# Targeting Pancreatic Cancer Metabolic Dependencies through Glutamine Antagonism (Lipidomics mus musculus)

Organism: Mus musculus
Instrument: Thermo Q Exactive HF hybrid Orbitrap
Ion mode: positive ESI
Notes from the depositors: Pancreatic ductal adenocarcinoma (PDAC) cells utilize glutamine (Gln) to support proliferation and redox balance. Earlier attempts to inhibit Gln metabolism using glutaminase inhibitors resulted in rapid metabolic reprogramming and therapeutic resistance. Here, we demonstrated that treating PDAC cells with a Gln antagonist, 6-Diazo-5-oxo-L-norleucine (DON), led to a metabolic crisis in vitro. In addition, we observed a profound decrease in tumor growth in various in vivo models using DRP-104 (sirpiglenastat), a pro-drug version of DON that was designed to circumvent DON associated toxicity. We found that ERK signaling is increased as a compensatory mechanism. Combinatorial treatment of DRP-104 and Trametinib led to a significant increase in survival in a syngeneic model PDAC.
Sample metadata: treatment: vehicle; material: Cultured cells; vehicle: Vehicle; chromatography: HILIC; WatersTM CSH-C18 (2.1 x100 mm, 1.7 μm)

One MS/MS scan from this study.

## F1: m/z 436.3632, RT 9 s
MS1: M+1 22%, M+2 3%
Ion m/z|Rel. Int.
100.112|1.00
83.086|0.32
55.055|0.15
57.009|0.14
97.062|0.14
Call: Low-mass fragments fit 100.112 C6H14N+, 83.086 C6H11+. Tentative formulas, best first: C23H50NO6+ 0.73. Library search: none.
